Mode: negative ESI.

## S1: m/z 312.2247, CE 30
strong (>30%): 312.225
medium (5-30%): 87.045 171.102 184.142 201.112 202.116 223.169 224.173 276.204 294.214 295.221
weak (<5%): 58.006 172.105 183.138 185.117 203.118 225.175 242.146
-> The ion is C18H31O4-. The selected precursor is its M+1 isotope peak. RT = 253 s

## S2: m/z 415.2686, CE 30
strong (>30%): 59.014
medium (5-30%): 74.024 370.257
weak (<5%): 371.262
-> By mass alone: 59.014 C2H3O2-. Candidate ion formulas, none certain: C22H39O7- 0.72. RT = 253 s

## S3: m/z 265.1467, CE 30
strong (>30%): 265.147 [precursor]
medium (5-30%): 96.960 [HO4S-] 247.169
weak (<5%): 121.102 [C9H13-] 143.070 [C7H11O3-] 167.107 [C10H15O2-] 235.169
-> [M-H]- of C12H26O4S; a weak lead is Dodecyl sulfate, CCCCCCCCCCCCOS(=O)(=O)O or something close to it. Class: Organic sulfuric acids and derivatives. Estimated probability 0.57. RT = 254 s.
Chance of each structure for C12H26O4S [M-H]-: Dodecyl sulfate, CCCCCCCCCCCCOS(=O)(=O)O 0.57; something else 0.43

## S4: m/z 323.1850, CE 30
strong (>30%): 323.185 [precursor]
medium (5-30%): 59.014 [C2H3O2-] 75.009 [C2H3O3-] 85.029 [C4H5O2-] 113.024 [C5H5O3-] 171.102 [C9H15O3-] 291.195 305.212 315.169 315.671
weak (<5%): 57.034 [C3H5O-] 71.050 [C4H7O-] 81.034 [C5H5O-] 116.011 177.128 [C12H17O-] 185.118 [C10H17O3-] 273.185 305.174 [C18H25O4-]
-> The ion is C18H27O5-. This scan alone may not settle the call. Estimated probability 0.98. RT = 254 s

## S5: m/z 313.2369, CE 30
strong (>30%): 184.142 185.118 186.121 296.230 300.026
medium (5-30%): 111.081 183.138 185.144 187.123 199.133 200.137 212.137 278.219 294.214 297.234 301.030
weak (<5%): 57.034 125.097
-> The ion is C18H33O4-. Some main peaks are unassigned, so the spectrum may be mixed. RT = 255 s

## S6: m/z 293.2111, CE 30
strong (>30%): 293.211 [precursor]
medium (5-30%): 96.960
weak (<5%): 59.014 [C2H3O2-] 113.097 [C7H13O-] 139.113 [C9H15O-] 165.128 [C11H17O-] 191.143 [C13H19O-] 199.133 [C11H19O3-] 213.149 [C12H21O3-] 220.146 [C14H20O2-•] 221.154 [C14H21O2-] 235.169 [C15H23O2-] 236.104 249.185 [C16H25O2-] 249.221 [C17H29O-] 275.164 275.201 [C18H27O2-] 276.203
-> The ion is C18H29O3-. Class: Fatty Acyls. Estimated probability 0.98. RT = 256 s

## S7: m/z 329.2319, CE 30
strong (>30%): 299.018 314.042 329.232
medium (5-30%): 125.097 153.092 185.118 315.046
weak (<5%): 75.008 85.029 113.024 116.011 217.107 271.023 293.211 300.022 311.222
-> Likely formula C18H34O5 ([M-H]-, ion C18H33O5-). RT = 256 s

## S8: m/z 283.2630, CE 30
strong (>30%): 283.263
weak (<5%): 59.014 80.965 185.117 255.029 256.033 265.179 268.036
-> Tentative composition C18H35O2-. RT = 257 s

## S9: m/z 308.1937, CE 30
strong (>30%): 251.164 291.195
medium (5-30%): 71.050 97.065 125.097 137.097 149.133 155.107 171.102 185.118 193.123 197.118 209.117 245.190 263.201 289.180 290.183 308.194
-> Likely formula C18H28O4 ([M-H]-, ion C18H27O4-). The selected precursor is its M+1 isotope peak. Estimated probability 0.85. RT = 257 s

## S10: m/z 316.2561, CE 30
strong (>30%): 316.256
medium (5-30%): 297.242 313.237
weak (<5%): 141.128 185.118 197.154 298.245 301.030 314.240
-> The ion is C18H35O4-. The selected precursor is its M+1 isotope peak. Estimated probability 0.96. RT = 257 s

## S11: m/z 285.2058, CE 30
strong (>30%): 285.206 [precursor]
medium (5-30%): 59.014 [C2H3O2-] 151.003 239.200 [C15H27O2-]
weak (<5%): 241.050 257.044
-> The ion is C16H29O4-. Estimated probability 0.99. The spectrum may be mixed. RT = 258 s

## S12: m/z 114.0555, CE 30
strong (>30%): 114.056 [precursor]
weak (<5%): 57.034 [C3H5O-] 68.050 [C4H6N-] 68.996 71.014 [C3H3O2-] 71.050 [C4H7O-] 85.029 [C4H5O2-]
-> The ion is C5H8NO2-. Class: Carboxylic acids and derivatives. Estimated probability 1.00. RT = 258 s

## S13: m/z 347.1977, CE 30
strong (>30%): 311.221 [C18H31O4-]
medium (5-30%): 59.014 [C2H3O2-] 74.025 85.029 [C4H5O2-] 101.060 [C5H9O2-] 121.029 [C7H5O2-] 125.023 [C6H5O3-] 139.113 [C9H15O-] 171.102 [C9H15O3-] 211.133 [C12H19O3-] 259.133 293.211 [C18H29O3-] 312.225
-> Likely formula C18H32O4 ([M+Cl]-, ion C18H32ClO4-). Estimated probability 0.71. RT = 260 s

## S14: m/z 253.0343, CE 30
strong (>30%): 59.014 [C2H3O2-] 87.008 [C3H3O3-] 103.003 [C3H3O4-] 121.029 [C7H5O2-]
medium (5-30%): 130.998 [C4H3O5-]
-> Tentatively Benzoyl meso-tartaric acid, O=C(OC(C(=O)O)C(O)C(=O)O)c1ccccc1 (C11H10O7, [M-H]-). Class: Benzene and substituted derivatives. Estimated probability 0.67. The spectrum may be mixed. RT = 260 s.
Chance of each structure for C11H10O7 [M-H]-: Benzoyl meso-tartaric acid, O=C(OC(C(=O)O)C(O)C(=O)O)c1ccccc1 0.67; 4-benzoyloxy-2,3-dihydroxy-4-oxobutanoic acid, O=C(OC(=O)C(O)C(O)C(=O)O)c1ccccc1 0.08; something else 0.25

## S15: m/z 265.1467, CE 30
strong (>30%): 265.147 [precursor]
medium (5-30%): 96.960 [HO4S-]
-> Likely formula C12H26O4S ([M-H]-, ion C12H25O4S-). Class: Organic sulfuric acids and derivatives. This scan alone may not settle the call. Estimated probability 0.80. RT = 260 s.
Chance of each structure for C12H26O4S [M-H]-: Dodecyl sulfate, CCCCCCCCCCCCOS(=O)(=O)O 0.30; dodecan-5-yl hydrogen sulfate, CCCCCCCC(CCCC)OS(=O)(=O)O 0.03; something else 0.67

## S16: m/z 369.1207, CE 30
strong (>30%): 96.960 [HO4S-] 369.121 [precursor]
medium (5-30%): 256.996 [C6H9O9S-]
-> Tentative composition C14H25O9S-. Estimated probability 0.53. RT = 262 s

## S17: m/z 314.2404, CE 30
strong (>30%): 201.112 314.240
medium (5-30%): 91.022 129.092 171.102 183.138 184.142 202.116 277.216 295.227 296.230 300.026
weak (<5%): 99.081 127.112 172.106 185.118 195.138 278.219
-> The ion is C18H33O4-. Class: Fatty Acyls. The selected precursor is its M+1 isotope peak. Estimated probability 0.98. RT = 262 s

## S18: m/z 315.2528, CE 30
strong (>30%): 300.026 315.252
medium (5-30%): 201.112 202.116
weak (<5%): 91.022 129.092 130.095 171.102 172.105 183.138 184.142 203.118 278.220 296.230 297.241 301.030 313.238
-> The ion is C18H35O4-. RT = 262 s

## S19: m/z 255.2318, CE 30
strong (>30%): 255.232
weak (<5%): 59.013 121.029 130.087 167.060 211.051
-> The ion is C16H31O2-. May be an in-source fragment. RT = 264 s

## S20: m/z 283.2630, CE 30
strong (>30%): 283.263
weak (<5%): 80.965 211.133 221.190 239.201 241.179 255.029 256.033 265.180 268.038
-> Tentative composition C18H35O2-. May be an in-source fragment. RT = 264 s

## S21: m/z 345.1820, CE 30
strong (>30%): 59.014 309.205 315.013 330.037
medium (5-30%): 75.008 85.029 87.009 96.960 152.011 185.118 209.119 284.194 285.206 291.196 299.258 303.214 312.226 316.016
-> The ion is C18H30ClO4-. This ion alone may not settle the call. RT = 264 s

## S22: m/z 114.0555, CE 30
strong (>30%): 114.056 [precursor]
weak (<5%): 57.034 [C3H5O-] 68.050 [C4H6N-] 68.996 71.013 [C3H3O2-] 71.050 [C4H7O-] 85.029 [C4H5O2-]
-> The ion is C5H8NO2-. Class: Carboxylic acids and derivatives. Estimated probability 1.00. RT = 265 s

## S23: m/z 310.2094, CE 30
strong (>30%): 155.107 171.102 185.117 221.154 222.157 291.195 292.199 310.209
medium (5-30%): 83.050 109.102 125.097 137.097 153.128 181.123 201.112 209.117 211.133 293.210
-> The ion is C18H29O4-. The selected precursor is its M+1 isotope peak. Estimated probability 0.98. RT = 267 s

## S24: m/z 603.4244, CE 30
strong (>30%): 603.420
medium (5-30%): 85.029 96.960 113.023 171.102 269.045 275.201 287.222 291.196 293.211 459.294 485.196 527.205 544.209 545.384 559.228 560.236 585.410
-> By mass alone: 171.102 C9H15O3-, 113.023 C5H5O3-, 85.029 C4H5O2-. RT = 268 s

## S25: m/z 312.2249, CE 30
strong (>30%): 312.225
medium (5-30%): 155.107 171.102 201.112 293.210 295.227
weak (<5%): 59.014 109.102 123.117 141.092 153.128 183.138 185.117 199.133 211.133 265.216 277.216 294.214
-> Tentative composition C18H31O4-. The selected precursor is its M+1 isotope peak. Estimated probability 0.88. RT = 268 s

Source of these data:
Organism or sample type: Medicago sativa (alfalfa silage)
MS platform: Thermo Orbitrap Exploris 120
Preparation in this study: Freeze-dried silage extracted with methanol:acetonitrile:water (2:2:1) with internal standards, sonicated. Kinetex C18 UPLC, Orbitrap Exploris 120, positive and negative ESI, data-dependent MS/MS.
Sample metadata: material: alfalfa silage; treatment: Lactiplantibacillus plantarum BX62 inoculation; method: negative mode; sample source: BX62 Silage; factor: BX62 inoculation
Title: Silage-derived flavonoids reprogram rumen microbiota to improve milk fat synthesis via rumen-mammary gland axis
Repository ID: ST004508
